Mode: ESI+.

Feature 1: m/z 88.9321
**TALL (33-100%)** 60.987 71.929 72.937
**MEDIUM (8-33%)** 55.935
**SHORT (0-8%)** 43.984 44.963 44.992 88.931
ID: Likely inorganic or metal-containing ion. (p = 0.80).

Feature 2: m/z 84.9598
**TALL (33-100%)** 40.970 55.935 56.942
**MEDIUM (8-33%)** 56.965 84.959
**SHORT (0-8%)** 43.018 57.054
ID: Likely inorganic or metal-containing ion. (p = 0.80).

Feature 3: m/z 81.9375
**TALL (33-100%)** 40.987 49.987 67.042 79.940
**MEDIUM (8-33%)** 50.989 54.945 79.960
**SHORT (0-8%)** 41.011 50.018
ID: Likely inorganic or metal-containing ion. (p = 0.80).

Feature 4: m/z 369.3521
**TALL (33-100%)** 71.086 [C5H11+] 95.086 [C7H11+] 109.099 135.117 [C10H15+] 147.117 [C11H15+] 149.133 161.132 [C12H17+] 243.210 [C18H27+ (loss of C9H18)] 369.352 [C27H45+ precursor]
**MEDIUM (8-33%)** 175.149 [C13H19+ (loss of C14H26)]
ID: [M+H-2H2O]+ of C27H48O2; a weak lead is 5-beta-cholestan-3-beta,6-beta-diol, CC(C)CCCC(C)C1CCC2C3CC(O)C4CC(O)CCC4(C)C3CCC12C or something close to it. Class: Steroids and steroid derivatives. (p = 0.65).
Structure candidates, most likely first: 0.30 Cholesterol, CC(C)CCCC(C)C1CCC2C3CC=C4CC(O)CCC4(C)C3CCC12C as [M+H-H2O]+; 0.05 5-beta-cholestan-3-beta,6-beta-diol, CC(C)CCCC(C)C1CCC2C3CC(O)C4CC(O)CCC4(C)C3CCC12C as [M+H-2H2O]+; 0.65 other

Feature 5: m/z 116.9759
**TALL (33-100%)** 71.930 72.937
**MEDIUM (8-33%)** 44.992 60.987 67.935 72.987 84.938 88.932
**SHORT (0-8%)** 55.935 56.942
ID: Likely inorganic or metal-containing ion. (p = 0.80).

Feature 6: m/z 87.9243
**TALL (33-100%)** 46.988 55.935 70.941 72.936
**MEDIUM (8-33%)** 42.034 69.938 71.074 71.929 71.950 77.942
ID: Likely inorganic or metal-containing ion. (p = 0.80).

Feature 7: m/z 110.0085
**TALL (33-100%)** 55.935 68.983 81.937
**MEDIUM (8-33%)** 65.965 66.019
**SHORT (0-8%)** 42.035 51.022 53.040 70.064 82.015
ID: Likely inorganic or metal-containing ion. (p = 0.80).

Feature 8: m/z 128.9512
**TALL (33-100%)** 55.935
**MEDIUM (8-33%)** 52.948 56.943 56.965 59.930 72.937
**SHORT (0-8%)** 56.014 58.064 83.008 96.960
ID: Likely inorganic or metal-containing ion. (p = 0.80).

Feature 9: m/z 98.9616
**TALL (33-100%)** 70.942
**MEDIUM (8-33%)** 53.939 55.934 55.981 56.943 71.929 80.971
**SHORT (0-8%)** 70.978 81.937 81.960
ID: Likely inorganic or metal-containing ion. (p = 0.80).

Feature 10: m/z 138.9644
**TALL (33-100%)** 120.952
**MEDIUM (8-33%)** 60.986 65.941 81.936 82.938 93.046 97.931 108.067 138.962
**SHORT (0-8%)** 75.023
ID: Likely inorganic or metal-containing ion. (p = 0.80).

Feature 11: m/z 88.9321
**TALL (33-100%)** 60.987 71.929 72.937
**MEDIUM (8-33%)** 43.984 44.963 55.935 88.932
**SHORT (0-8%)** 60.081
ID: Likely inorganic or metal-containing ion. (p = 0.80).

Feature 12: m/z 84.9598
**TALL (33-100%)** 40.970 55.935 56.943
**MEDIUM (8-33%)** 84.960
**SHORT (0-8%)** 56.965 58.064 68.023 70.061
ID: Likely inorganic or metal-containing ion. (p = 0.80).

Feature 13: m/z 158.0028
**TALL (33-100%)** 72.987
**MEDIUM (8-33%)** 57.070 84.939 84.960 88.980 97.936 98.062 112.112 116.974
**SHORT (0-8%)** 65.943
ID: Likely inorganic or metal-containing ion. (p = 0.80).

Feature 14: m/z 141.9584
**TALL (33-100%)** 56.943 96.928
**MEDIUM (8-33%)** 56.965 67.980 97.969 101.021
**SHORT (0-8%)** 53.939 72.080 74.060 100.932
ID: Likely inorganic or metal-containing ion. (p = 0.80).

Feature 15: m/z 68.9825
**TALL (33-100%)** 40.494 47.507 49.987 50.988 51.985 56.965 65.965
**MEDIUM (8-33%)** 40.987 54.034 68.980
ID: Likely inorganic or metal-containing ion. (p = 0.80).

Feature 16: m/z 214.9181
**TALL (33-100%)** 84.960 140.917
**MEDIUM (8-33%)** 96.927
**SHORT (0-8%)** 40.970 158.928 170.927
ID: Likely inorganic or metal-containing ion. (p = 0.80).

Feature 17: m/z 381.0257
**TALL (33-100%)** 199.990 381.023 [C14H10ClF4N2O4+ precursor]
**MEDIUM (8-33%)** 255.033 295.025 323.020 [C12H8ClF4N2O2+ (loss of C2H2O2)] 335.021 [C13H8ClF4N2O2+ (loss of CH2O2)] 337.036 [C13H10ClF4N2O2+ (loss of CO2)]
**SHORT (0-8%)** 126.975 160.033 269.050
ID: Ion formula probably C14H10ClF4N2O4+. (p = 0.64).
Structure candidates for C14H9ClF4N2O4 [M+H]+, most likely first: 0.22 flufenpyr, Cc1c(C(F)(F)F)cnn(-c2cc(OCC(=O)O)c(Cl)cc2F)c1=O; 0.78 other

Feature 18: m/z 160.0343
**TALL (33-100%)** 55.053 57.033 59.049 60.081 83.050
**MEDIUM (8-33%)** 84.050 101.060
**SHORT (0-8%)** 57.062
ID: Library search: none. No confident formula.

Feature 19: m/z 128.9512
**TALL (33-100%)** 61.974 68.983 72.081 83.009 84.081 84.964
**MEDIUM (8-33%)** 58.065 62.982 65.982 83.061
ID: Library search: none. No confident formula.

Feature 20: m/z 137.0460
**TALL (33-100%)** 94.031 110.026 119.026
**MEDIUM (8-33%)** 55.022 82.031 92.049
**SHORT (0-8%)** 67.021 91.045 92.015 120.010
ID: Ion formula probably C5H5N4O+. Some main peaks are unassigned, so the spectrum may be mixed.

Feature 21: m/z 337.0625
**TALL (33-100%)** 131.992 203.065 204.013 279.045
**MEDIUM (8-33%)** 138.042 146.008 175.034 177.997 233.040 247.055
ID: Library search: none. Ranked ion formulas (unconfirmed): C9H13N4O10+ (89% of fragment height).

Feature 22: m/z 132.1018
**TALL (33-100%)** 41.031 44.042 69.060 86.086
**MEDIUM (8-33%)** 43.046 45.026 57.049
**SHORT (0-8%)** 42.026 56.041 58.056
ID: Composition C6H14NO2+; not identified further. Some main peaks are unassigned, so the spectrum may be mixed.

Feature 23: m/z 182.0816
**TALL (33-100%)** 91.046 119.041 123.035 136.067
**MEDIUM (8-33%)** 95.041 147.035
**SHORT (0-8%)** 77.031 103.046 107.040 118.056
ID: Composition C9H12NO3+; not identified further. Some main peaks are unassigned, so the spectrum may be mixed.

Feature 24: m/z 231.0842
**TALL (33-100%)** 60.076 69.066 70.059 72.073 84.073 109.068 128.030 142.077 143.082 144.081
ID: Ion formula probably C8H16NaO6+. The call may need more than this one scan. Some main peaks are unassigned, so the spectrum may be mixed.

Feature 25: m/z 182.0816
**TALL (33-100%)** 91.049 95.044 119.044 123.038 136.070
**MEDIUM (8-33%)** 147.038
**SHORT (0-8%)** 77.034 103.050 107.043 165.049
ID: Composition C9H12NO3+; not identified further. Some main peaks are unassigned, so the spectrum may be mixed.

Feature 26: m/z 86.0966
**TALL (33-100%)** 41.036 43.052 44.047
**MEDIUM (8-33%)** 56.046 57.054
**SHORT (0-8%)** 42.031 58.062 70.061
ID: Ion formula probably C5H12N+. The call may need more than this one scan. Some main peaks are unassigned, so the spectrum may be mixed.

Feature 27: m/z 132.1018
**TALL (33-100%)** 43.054 [C3H7+ (loss of C3H7NO2)] 44.049 [C2H6N+ (loss of C4H8O2)] 86.096 [C5H12N+ (loss of CH2O2)]
**MEDIUM (8-33%)** 41.039 [C3H5+ (loss of C3H9NO2)] 69.069 [C5H9+ (loss of CH5NO2)]
**SHORT (0-8%)** 45.033 57.057
ID: [M+H]+ of C6H13NO2; a weak lead is Isoleucine, CCC(C)C(N)C(=O)O or something close to it. (p = 0.66).
Structure candidates for C6H13NO2 [M+H]+, most likely first: 0.66 Isoleucine, CCC(C)C(N)C(=O)O; 0.16 Leucine, CC(C)CC(N)C(=O)O; 0.18 other

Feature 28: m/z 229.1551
**TALL (33-100%)** 70.065 [C4H8N+ pyrrolinium (proline/pyrrolidine immonium)] 142.085 [C7H12NO2+ (loss of C4H9NO)] 229.154 [C11H21N2O3+ precursor]
**MEDIUM (8-33%)** 58.065 [C3H8N+ (loss of C8H13NO3)] 60.081 [C3H10N+ protonated trimethylamine]
**SHORT (0-8%)** 59.072 114.054 [C5H8NO2+ (loss of C6H13NO)] 114.091 124.075 [C7H10NO+ (loss of C4H11NO2)] 170.079
ID: Likely Tmap, CC(C(=O)N1CCCC1C(=O)[O-])[N+](C)(C)C (C11H21N2O3, [M]+). Class: Carboxylic acids and derivatives. (p = 0.70).
Structure candidates for C11H20N2O3 [M]+, most likely first: 0.70 Tmap, CC(C(=O)N1CCCC1C(=O)[O-])[N+](C)(C)C; 0.30 other

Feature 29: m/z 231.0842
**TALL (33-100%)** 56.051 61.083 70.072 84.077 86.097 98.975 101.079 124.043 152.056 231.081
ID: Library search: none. No confident formula.

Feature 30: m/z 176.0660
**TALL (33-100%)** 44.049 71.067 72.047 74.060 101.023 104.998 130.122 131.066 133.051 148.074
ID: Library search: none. No confident formula. Fragments with one fitting formula: 101.023 C4H5O3+, 74.060 C3H8NO+, 44.049 C2H6N+.

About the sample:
Sample origin: Homo sapiens
Instrument: 6545 Q-TOF LC/MS
Study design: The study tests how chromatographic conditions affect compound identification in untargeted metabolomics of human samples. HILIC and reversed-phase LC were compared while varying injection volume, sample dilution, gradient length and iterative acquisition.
This injection: dose: 50 uL injection
Title: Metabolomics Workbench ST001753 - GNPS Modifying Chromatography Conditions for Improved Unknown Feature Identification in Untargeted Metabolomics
